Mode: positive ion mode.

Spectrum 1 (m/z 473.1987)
strong (>30%): 473.1988 [C20H34NaO11+ precursor]
medium (5-30%): 411.1986 [C19H32NaO8+ loss of CH2O3] 413.1781 [C18H30NaO9+ loss of C2H4O2]
weak (<5%): 56.9649 84.9596 98.9752 103.0537 [C8H7+] 110.9751 116.9858 128.9856 146.9964 205.0533 219.0177 221.0848 237.0276 239.0950 251.1247 [C12H20NaO4+] 311.1467 [C14H24NaO6+] 351.1798 [C19H27O6+] 353.1568 [C16H26NaO7+] 383.1687 [C19H27O8+ loss of CH7NaO3] 427.1617 445.1736 455.1879 [C20H32NaO10+ loss of H2O]
-> Likely formula C20H34O11 ([M+Na]+, ion C20H34NaO11+). This scan alone may not settle the call. Observed at 5.9 min. Collision energy 60.
Structure candidates for C20H34O11 [M+Na]+, most likely first: CC(CC=CCC(C)C(CC(=O)O)OC1OC(CO)C(O)C(O)C1O)C(O)CC(=O)O, p=14%; other, p=86%

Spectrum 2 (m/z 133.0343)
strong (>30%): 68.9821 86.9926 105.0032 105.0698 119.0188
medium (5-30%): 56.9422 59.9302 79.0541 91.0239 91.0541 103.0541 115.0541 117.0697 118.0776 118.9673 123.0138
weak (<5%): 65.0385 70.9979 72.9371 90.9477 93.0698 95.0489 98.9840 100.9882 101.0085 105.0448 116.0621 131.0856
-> Likely magnesium adduct ion: MgC3H9O4+. The spectrum may be mixed. Observed at 5.9 min. Collision energy 60.

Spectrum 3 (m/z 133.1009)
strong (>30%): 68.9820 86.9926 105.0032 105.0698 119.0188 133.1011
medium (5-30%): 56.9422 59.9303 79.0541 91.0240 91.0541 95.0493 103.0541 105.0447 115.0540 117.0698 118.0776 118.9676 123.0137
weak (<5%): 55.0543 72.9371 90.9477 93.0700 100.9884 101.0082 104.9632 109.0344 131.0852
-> The ion is C10H13+. Another ion of the same compound would help confirm this. Some main peaks are unassigned, so the spectrum may be mixed. The spectrum may be mixed. Observed at 5.9 min. Collision energy 60.

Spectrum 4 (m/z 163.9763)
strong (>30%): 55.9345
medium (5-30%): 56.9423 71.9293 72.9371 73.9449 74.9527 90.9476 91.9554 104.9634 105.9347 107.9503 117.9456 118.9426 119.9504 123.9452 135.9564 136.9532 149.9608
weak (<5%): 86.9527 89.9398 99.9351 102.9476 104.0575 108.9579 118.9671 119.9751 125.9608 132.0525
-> Reads as inorganic or metal-containing ion. Observed at 5.9 min. Collision energy 60.

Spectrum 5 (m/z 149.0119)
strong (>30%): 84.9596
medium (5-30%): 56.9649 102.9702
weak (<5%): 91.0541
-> Likely calcium adduct ion: CaC3H9O4+. Observed at 5.9 min. Collision energy 60.

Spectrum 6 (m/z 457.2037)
strong (>30%): 457.2040 [C20H34NaO10+ precursor]
medium (5-30%): 395.2029 [C19H32NaO7+ loss of CH2O3]
weak (<5%): 59.0491 [C3H7O+] 69.0334 [C4H5O+] 83.0491 [C5H7O+] 85.0284 [C4H5O2+] 91.0544 [C7H7+] 93.0702 [C7H9+] 97.0284 [C5H5O2+] 123.0437 [C7H7O2+] 311.1463 [C14H24NaO6+] 372.1375 427.1930 [C19H32NaO9+ loss of CH2O] 439.1949
-> Likely formula C20H34O10 ([M+Na]+, ion C20H34NaO10+). Another ion of the same compound would help confirm this. Observed at 5.9 min. Collision energy 60.

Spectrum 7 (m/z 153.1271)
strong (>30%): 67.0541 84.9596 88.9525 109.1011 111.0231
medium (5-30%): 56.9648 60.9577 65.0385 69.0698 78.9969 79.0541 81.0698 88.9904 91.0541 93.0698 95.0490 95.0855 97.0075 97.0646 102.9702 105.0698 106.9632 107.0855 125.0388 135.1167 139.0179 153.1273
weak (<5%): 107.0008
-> Likely formula C10H16O ([M+H]+, ion C10H17O+). Observed at 5.9 min. Collision energy 60.

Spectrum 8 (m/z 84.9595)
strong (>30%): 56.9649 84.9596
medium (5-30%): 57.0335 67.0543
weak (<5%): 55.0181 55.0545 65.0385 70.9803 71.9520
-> Reads as inorganic or metal-containing ion. Observed at 5.9 min. Collision energy 60.

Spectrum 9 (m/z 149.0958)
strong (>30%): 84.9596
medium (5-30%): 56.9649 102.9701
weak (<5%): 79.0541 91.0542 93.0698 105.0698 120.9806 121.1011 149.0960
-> Ion formula probably C10H13O+. Some main peaks are unassigned, so the spectrum may be mixed. The spectrum may be mixed. Observed at 5.9 min. Collision energy 60.

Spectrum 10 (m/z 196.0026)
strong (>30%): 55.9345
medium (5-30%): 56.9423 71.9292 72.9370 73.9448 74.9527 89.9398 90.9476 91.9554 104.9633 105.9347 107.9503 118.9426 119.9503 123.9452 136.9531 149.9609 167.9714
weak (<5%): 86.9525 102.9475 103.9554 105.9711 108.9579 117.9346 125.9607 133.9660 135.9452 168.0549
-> Reads as inorganic or metal-containing ion. Observed at 6.0 min. Collision energy 60.

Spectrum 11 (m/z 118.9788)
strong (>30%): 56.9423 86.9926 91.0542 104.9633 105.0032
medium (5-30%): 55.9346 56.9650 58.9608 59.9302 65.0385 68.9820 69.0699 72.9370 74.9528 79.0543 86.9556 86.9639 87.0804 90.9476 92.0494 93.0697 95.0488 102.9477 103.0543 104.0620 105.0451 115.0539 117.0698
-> Precursor loses C2H4 to 90.9476, C2H6O to 72.9370. Observed at 6.0 min. Collision energy 60.

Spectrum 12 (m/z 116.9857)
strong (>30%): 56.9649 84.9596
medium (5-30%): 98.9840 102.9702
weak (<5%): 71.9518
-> Reads as inorganic or metal-containing ion. Observed at 6.0 min. Collision energy 60.

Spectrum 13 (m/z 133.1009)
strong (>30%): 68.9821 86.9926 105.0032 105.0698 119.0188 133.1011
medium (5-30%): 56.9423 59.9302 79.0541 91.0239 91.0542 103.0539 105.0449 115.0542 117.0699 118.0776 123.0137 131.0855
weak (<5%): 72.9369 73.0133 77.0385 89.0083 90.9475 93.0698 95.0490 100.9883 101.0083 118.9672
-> The ion is C10H13+. Possibly formed in the source. Some main peaks are unassigned, so the spectrum may be mixed. The spectrum may be mixed. Observed at 6.0 min. Collision energy 60.

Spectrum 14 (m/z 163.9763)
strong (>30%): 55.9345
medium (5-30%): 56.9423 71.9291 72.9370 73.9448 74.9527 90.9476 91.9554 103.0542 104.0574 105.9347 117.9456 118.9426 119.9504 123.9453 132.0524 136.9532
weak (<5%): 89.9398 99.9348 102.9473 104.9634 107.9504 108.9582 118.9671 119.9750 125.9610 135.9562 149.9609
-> Reads as inorganic or metal-containing ion. Observed at 6.0 min. Collision energy 60.

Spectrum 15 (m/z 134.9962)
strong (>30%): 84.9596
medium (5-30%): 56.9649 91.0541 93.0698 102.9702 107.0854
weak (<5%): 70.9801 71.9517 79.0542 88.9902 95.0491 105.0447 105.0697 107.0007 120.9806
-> Likely calcium adduct ion: CaC2H7O4+. Observed at 6.0 min. Collision energy 60.

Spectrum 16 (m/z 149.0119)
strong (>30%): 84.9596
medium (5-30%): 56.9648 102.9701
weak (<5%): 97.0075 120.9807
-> Likely calcium adduct ion: CaC3H9O4+. Observed at 6.0 min. Collision energy 60.

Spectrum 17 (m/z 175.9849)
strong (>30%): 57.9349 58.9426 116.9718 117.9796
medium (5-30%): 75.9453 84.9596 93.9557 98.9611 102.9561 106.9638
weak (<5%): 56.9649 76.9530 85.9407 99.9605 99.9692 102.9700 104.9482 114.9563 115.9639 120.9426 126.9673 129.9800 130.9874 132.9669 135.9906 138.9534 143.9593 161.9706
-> Reads as inorganic or metal-containing ion. Observed at 6.1 min. Collision energy 60.

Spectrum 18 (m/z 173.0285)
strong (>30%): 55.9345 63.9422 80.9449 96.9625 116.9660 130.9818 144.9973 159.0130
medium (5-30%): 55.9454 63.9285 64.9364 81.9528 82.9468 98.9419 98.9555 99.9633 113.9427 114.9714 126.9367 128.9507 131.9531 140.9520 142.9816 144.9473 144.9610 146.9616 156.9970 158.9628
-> Reads as inorganic or metal-containing ion. This scan alone may not settle the call. Observed at 6.1 min. Collision energy 60.

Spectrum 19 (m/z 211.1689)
strong (>30%): 67.0541 [C5H7+] 91.0541 [C7H7+] 95.0854 [C7H11+] 107.0854 [C8H11+] 109.1010 [C8H13+] 151.1480 [C11H19+ loss of C2H4O2]
medium (5-30%): 55.0544 [C4H7+] 69.0698 [C5H9+] 71.0491 [C4H7O+] 79.0541 [C6H7+] 81.0698 [C6H9+] 83.0490 [C5H7O+] 93.0698 [C7H9+] 95.0491 [C6H7O+] 105.0698 [C8H9+] 119.0854 121.1014 [C9H13+ loss of C4H10O2] 123.0439 133.1009 [C10H13+ loss of C3H10O2] 135.1166 [C10H15+ loss of C3H8O2] 137.0960 [C9H13O+ loss of C4H10O] 149.1326 [C11H17+ loss of C2H6O2] 151.0756 167.0698 175.1479 [C13H19+ loss of 2 H2O] 179.0700 193.1588 [C13H21O+ loss of H2O] 211.1693 [C13H23O2+ precursor]
-> Probably FA 13:1;O, C13H24O3, as [M+H-H2O]+. Observed at 6.1 min. Collision energy 60.

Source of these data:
Instrument: Thermo Q Exactive Orbitrap
Sample: method: positive mode; run type: pooled QC; chromatography: Reversed phase; ACQUITY UPLC BEH C18 (100 x 2.1mm,1.7um); material: Plant
Title: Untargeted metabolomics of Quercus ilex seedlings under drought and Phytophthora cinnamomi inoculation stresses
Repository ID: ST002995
